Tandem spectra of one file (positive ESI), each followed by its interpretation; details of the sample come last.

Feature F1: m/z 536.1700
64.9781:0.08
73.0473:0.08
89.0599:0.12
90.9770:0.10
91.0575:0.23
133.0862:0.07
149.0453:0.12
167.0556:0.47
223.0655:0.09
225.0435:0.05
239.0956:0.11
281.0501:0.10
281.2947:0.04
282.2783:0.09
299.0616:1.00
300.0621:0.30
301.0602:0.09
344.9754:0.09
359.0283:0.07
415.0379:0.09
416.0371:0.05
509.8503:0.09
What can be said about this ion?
Likely siloxane background ion. Confidence 0.95. It comes off at 7.7 min.

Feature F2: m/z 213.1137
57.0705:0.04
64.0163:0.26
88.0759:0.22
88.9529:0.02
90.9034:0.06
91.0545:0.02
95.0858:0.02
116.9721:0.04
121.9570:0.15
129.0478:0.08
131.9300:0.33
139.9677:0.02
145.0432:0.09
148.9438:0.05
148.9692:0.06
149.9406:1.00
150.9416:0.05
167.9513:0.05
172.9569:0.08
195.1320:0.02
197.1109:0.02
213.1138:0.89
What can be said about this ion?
Likely inorganic or metal-containing ion. Confidence 0.80. It comes off at 7.7 min.

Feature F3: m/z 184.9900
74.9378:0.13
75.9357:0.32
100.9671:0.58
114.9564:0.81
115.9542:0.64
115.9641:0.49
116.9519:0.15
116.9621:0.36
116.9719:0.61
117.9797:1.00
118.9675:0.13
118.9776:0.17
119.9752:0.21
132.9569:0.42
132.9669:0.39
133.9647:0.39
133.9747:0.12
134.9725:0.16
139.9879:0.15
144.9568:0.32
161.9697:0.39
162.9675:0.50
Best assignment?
Likely inorganic or metal-containing ion. Confidence 0.65. It comes off at 7.7 min.

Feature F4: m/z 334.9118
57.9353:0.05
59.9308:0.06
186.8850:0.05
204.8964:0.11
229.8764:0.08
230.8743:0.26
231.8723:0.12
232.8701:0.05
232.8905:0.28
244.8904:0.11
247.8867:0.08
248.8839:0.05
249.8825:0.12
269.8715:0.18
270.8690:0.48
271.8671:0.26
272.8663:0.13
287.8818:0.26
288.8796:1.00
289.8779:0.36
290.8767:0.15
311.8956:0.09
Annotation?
Likely inorganic or metal-containing ion. Confidence 0.80. It comes off at 7.7 min.

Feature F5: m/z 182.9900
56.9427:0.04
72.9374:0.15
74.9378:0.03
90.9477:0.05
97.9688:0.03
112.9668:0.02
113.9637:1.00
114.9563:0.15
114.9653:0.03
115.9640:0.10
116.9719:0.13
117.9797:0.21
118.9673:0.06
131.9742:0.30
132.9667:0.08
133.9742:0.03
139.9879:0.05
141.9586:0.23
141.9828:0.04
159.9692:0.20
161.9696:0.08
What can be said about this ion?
Likely inorganic or metal-containing ion. Confidence 0.80. It comes off at 7.8 min.

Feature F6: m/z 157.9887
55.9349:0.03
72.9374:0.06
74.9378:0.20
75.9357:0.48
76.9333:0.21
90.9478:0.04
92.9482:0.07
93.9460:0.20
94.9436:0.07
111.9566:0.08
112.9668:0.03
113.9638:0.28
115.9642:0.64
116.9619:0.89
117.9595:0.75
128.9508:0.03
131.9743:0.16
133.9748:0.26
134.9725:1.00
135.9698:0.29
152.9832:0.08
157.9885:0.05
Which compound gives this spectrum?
Likely inorganic or metal-containing ion. Confidence 0.80. It comes off at 7.8 min.

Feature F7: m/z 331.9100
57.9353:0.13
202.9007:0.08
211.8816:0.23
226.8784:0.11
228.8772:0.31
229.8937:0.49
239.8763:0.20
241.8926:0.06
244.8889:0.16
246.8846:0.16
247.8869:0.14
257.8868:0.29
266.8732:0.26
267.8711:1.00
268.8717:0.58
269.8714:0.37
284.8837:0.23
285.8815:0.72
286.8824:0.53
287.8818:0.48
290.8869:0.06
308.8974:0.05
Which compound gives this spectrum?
Likely inorganic or metal-containing ion. Confidence 0.80. It comes off at 7.8 min.

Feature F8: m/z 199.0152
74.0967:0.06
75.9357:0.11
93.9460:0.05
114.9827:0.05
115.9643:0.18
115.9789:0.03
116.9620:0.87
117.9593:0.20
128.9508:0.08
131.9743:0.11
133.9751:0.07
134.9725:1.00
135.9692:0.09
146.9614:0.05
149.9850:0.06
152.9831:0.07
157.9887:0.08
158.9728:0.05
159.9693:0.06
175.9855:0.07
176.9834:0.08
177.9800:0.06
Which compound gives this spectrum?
Likely inorganic or metal-containing ion. Confidence 0.80. It comes off at 7.8 min.

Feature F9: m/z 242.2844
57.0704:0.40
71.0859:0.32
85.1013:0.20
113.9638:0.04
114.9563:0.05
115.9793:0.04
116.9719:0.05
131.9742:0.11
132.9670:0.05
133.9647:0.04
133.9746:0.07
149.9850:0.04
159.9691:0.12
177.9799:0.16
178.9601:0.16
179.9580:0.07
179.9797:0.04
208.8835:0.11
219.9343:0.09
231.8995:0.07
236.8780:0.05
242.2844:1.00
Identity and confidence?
Ion formula C16H36N+; adduct and structure open. It comes off at 7.8 min.

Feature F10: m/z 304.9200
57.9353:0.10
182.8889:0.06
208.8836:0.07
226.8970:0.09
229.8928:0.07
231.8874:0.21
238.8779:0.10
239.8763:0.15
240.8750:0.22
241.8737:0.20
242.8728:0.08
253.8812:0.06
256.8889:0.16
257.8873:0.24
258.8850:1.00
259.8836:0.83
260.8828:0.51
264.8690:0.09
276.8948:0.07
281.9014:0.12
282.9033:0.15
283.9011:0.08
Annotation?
Likely inorganic or metal-containing ion. Confidence 0.65. It comes off at 7.8 min.

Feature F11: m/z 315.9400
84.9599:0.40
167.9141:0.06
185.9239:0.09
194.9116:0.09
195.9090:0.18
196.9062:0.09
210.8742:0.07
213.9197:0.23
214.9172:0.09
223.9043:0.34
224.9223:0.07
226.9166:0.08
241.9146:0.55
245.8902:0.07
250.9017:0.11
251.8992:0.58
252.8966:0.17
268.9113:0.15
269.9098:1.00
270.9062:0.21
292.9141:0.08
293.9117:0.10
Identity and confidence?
Likely inorganic or metal-containing ion. Confidence 0.80. It comes off at 7.8 min.

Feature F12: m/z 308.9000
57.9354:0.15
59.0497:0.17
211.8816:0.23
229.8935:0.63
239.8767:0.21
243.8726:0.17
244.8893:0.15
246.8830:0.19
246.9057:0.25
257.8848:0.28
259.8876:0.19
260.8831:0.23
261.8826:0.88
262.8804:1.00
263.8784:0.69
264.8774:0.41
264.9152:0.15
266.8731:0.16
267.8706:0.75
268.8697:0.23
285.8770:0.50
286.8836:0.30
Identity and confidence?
Likely inorganic or metal-containing ion. Confidence 0.65. It comes off at 7.8 min.

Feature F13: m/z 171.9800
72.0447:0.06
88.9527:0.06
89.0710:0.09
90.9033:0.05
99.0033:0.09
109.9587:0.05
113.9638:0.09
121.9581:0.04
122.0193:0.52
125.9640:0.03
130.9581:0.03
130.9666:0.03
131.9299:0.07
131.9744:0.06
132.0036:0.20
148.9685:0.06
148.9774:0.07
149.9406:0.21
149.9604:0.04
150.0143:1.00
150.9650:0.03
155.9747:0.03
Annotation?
Likely inorganic or metal-containing ion. Confidence 0.80. It comes off at 7.8 min.

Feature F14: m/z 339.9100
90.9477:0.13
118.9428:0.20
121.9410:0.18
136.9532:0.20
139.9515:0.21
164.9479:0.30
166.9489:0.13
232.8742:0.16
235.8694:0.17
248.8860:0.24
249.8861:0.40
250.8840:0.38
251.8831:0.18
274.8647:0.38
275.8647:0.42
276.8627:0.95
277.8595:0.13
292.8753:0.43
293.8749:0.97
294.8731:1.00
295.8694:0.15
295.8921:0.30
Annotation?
Likely inorganic or metal-containing ion. Confidence 0.80. It comes off at 7.8 min.

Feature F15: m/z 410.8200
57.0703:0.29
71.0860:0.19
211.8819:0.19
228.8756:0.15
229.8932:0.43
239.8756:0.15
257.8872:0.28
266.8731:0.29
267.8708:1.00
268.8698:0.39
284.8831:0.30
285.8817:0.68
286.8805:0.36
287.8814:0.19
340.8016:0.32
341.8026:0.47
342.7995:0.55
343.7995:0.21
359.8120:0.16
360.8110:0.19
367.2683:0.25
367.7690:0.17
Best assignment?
Likely inorganic or metal-containing ion. Confidence 0.65. It comes off at 7.8 min.

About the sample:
Instrument: Q Exactive
Study design: Data set from a Q Exactive LC-MS/MS study of a cyclic peptide natural product, 94NPD2, which is similar to veraguamides. The runs include the sample, related fraction, blanks and a standard mix; no comparison between biological conditions is designed.
Preparation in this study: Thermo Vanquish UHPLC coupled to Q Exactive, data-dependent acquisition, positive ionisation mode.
Sample metadata: method: Q Exactive, Vanquish, DDA, positive mode
Study: cyclic peptide 94NPD2 - positive mode
Keywords: gnps
